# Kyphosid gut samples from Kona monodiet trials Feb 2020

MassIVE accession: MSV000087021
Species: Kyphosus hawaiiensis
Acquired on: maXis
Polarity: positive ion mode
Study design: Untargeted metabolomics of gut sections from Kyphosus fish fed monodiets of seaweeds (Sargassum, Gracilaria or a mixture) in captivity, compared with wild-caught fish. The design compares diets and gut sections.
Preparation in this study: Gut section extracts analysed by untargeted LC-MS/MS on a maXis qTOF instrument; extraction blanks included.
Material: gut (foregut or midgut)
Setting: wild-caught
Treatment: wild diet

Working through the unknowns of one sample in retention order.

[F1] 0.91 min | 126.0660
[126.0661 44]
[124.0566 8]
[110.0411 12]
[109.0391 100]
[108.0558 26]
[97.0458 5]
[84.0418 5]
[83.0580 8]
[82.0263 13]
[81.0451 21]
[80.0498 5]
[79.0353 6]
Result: [M+H]+ of C5H7N3O, probably 5-methylcytosine, Cc1cnc(=O)[nH]c1N. Confidence 0.87.
Candidates for C5H7N3O [M+H]+, with the chance of each: 5-methylcytosine, Cc1cnc(=O)[nH]c1N: 87%; something else: 13%
Fragment ions: 81.0451 C4H5N2+ (loss of CH3NO); 108.0558 C5H6N3+ (loss of H2O); 109.0391 C5H5N2O+ (loss of NH3); 126.0661 precursor

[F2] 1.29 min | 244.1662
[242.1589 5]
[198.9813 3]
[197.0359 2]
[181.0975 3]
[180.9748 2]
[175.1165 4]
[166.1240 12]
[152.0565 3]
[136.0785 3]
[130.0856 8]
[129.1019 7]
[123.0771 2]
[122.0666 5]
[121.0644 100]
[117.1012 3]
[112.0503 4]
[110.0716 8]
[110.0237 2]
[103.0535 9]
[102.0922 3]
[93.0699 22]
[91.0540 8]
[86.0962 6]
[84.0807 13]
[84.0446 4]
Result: Tentative composition C11H22N3O3+. Another ion of the same compound would help confirm this. Confidence 0.75.
Fragment ions: 84.0807 C5H10N+; 86.0962 C5H12N+; 91.0540 C7H7+; 93.0699 C7H9+; 103.0535 C8H7+; 110.0716 C5H8N3+; 121.0644 C8H9O+; 129.1019 C6H13N2O+; 130.0856 C6H12NO2+

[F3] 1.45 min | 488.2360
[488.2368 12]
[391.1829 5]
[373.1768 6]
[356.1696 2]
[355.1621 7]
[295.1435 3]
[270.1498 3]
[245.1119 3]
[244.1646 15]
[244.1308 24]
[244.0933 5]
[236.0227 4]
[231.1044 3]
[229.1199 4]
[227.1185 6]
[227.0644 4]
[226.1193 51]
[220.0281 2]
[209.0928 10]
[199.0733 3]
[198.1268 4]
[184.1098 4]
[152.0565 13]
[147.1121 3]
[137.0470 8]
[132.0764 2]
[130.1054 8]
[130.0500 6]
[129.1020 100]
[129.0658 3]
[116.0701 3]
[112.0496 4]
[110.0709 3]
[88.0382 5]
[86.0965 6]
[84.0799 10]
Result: [M+H]+ of C20H33N5O9; a weak lead is Ac-SDKP, CC(=O)NC(CO)C(=O)NC(CC(=O)O)C(=O)NC(CCCCN)C(=O)N1CCCC1C(=O)O or something close to it. Confidence 0.62.
Candidates for C20H33N5O9 [M+H]+, with the chance of each: Ac-SDKP, CC(=O)NC(CO)C(=O)NC(CC(=O)O)C(=O)NC(CCCCN)C(=O)N1CCCC1C(=O)O: 62%; something else: 38%
Fragment ions: 84.0799 C5H10N+; 86.0965 C5H12N+; 112.0496 C4H6N3O+; 129.1020 C6H13N2O+; 130.0500 C5H8NO3+; 152.0565 C5H6N5O+; 198.1268 C14H16N+; 227.1185 C14H15N2O+; 244.0933 C9H14N3O5+; 244.1646 C11H22N3O3+; 391.1829 C15H27N4O8+ (loss of C5H7NO); 488.2368 precursor

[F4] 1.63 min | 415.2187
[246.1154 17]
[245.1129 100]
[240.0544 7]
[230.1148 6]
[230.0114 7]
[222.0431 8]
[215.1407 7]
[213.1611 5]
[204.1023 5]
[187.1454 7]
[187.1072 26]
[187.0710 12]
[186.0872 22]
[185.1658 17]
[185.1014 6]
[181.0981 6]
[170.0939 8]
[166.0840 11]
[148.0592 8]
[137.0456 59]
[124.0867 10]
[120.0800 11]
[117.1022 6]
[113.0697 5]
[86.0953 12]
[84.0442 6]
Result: Small ions: 137.0456 C5H5N4O+, 124.0867 C6H10N3+, 120.0800 C8H10N+, 117.1022 C5H13N2O+, 84.0442 C4H6NO+.

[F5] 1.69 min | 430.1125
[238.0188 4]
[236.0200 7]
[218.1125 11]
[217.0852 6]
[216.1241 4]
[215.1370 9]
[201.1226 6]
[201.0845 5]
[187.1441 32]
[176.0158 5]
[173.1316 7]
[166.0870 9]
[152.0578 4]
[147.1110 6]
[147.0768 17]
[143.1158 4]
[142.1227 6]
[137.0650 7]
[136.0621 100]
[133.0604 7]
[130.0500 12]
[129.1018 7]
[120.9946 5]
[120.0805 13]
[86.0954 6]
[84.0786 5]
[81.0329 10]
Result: Small ions: 173.1316 C13H17+, 142.1227 C8H16NO+, 130.0500 C5H8NO3+, 129.1018 C6H13N2O+, 120.0805 C8H10N+. Formula candidates: C15H21N5O8P+ 0.13.

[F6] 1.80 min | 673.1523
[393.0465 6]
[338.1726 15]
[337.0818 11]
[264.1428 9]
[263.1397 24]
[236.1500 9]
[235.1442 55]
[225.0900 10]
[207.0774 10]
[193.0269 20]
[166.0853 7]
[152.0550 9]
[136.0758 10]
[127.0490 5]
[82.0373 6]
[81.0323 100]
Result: Likely formula C11H17N2O8P ([2M+H]+, ion C22H35N4O16P2+). Another ion of the same compound would help confirm this. Confidence 0.75.
Fragment ions: 81.0323 C3H3N3+•; 136.0758 C8H10NO+; 152.0550 C4H10NO5+; 166.0853 C9H12NO2+; 235.1442 C13H19N2O2+; 338.1726 C14H29NO6P+; 393.0465 C9H19N2O11P2+

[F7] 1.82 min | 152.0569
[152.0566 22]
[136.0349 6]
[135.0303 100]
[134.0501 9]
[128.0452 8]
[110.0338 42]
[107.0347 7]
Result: Ion formula C5H6N5O+; adduct and structure open. A better scan would help confirm this. Confidence 0.98.
Fragment ions: 107.0347 C4H3N4+ (loss of CH3NO); 110.0338 C4H4N3O+ (loss of CH2N2); 135.0303 C5H3N4O+ (loss of NH3); 152.0566 precursor

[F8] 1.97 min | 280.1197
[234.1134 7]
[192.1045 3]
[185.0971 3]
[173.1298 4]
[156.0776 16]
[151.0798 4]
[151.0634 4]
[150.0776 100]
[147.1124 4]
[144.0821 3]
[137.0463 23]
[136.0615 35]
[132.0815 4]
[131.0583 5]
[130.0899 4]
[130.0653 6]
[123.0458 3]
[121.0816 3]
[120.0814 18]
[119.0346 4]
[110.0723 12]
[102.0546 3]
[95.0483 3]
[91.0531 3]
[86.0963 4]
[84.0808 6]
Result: Small ions: 136.0615 C5H6N5+, 130.0653 C9H8N+, 84.0808 C5H10N+. Formula candidates: C15H14N5O+ 0.38.

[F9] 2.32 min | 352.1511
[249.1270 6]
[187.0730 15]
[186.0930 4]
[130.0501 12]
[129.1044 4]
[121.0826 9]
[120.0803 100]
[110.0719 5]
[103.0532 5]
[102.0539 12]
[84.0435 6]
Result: Likely Phe-Glu-Gly, NC(Cc1ccccc1)C(=O)NC(CCC(=O)O)C(=O)NCC(=O)O or a close isomer (C16H21N3O6, [M+H]+). Confidence 0.76.
Candidates for C16H21N3O6 [M+H]+, with the chance of each: Phe-Glu-Gly, NC(Cc1ccccc1)C(=O)NC(CCC(=O)O)C(=O)NCC(=O)O: 76%; something else: 24%
Fragment ions: 84.0435 C4H6NO+; 102.0539 C4H8NO2+; 103.0532 C8H7+; 110.0719 C5H8N3+; 120.0803 C8H10N+; 130.0501 C5H8NO3+; 187.0730 C10H9N3O+•

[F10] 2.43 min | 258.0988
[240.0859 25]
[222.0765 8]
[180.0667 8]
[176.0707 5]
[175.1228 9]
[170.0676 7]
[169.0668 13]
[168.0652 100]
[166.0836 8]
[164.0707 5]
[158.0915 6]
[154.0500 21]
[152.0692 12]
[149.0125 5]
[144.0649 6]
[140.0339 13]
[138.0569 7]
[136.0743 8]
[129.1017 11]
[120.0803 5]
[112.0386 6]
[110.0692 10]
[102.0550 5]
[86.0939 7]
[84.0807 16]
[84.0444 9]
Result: Formula candidates: C11H16NO6+ 0.56. The first would be C11H15NO6 as [M+H]+. If C11H16NO6+: assigned ions: 240.0859 C11H14NO5+, 222.0765 C11H12NO4+, 176.0707 C10H10NO2+, 168.0652 C8H10NO3+, 164.0707 C9H10NO2+, 154.0500 C7H8NO3+, 144.0649 C6H10NO3+, 140.0339 C6H6NO3+, 120.0803 C8H10N+, 112.0386 C5H6NO2+, 102.0550 C4H8NO2+, 84.0807 C5H10N+, 84.0444 C4H6NO+.

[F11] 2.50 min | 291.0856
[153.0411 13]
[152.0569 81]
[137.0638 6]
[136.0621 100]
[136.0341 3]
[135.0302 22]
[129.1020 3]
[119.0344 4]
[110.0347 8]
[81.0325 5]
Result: Small ions: 135.0302 C5H3N4O+, 110.0347 C4H4N3O+.

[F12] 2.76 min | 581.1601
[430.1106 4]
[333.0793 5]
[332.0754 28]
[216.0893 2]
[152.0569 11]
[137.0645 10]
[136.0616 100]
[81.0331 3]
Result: [M+H]+ of C20H25N10O9P; a weak lead is Nc1nc2c(ncn2C2CC(OP(=O)(O)OCC3OC(n4cnc5c(N)ncnc54)CC3O)C(CO)O2)c(=O)[nH]1 or something close to it. Confidence 0.52.
Candidates for C20H25N10O9P [M+H]+, with the chance of each: Nc1nc2c(ncn2C2CC(OP(=O)(O)OCC3OC(n4cnc5c(N)ncnc54)CC3O)C(CO)O2)c(=O)[nH]1: 23%; Nc1nc2c(ncn2C2CC(O)C(COP(=O)(O)OC3CC(n4cnc5c(N)ncnc54)OC3CO)O2)c(=O)[nH]1: 21%; Nc1nc2c(ncn2C2CC(O)C(COP(=O)(O)OCC3OC(n4cnc5c(N)ncnc54)CC3O)O2)c(=O)[nH]1: 6%; something else: 50%
Fragment ions: 136.0616 C5H6N5+; 152.0569 C5H6N5O+

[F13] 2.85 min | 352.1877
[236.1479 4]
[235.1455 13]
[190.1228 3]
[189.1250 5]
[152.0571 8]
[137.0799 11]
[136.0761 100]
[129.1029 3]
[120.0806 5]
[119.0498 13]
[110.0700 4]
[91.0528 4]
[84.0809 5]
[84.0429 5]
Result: [M+H]+ of C17H25N3O5; a weak lead is Tyr-Leu-Gly, CC(C)CC(NC(=O)C(N)Cc1ccc(O)cc1)C(=O)NCC(=O)O or something close to it. Confidence 0.52.
Candidates for C17H25N3O5 [M+H]+, with the chance of each: Tyr-Leu-Gly, CC(C)CC(NC(=O)C(N)Cc1ccc(O)cc1)C(=O)NCC(=O)O: 17%; Tyr-Ile-Gly, CCC(C)C(NC(=O)C(N)Cc1ccc(O)cc1)C(=O)NCC(=O)O: 5%; something else: 78%
Fragment ions: 84.0809 C5H10N+; 119.0498 C8H7O+; 120.0806 C8H10N+; 136.0761 C8H10NO+

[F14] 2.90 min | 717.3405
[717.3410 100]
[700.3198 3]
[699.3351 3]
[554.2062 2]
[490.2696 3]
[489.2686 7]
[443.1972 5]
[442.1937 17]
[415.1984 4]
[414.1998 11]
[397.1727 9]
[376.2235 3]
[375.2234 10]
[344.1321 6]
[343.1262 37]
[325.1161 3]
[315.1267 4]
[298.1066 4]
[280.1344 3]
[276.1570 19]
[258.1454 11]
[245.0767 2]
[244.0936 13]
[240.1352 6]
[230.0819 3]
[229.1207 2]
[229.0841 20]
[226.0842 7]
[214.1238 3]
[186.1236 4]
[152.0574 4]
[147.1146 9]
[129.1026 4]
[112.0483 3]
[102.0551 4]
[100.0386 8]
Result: Small ions: 129.1026 C6H13N2O+, 102.0551 C4H8NO2+, 100.0386 C4H6NO2+.

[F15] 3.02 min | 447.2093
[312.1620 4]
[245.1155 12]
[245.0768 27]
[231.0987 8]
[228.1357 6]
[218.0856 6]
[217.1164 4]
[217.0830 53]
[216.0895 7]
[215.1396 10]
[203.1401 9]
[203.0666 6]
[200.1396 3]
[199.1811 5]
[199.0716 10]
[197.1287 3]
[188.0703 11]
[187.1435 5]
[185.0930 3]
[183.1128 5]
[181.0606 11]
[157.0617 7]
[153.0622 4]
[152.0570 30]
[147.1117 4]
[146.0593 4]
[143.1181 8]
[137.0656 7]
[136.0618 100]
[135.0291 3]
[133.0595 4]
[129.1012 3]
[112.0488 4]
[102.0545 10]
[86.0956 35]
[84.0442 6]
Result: Small ions: 143.1181 C7H15N2O+, 136.0618 C5H6N5+, 102.0545 C4H8NO2+, 86.0956 C5H12N+, 84.0442 C4H6NO+.

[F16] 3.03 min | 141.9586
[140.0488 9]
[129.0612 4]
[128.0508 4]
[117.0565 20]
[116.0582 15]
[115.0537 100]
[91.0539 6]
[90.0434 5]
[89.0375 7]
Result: No confident match or formula.
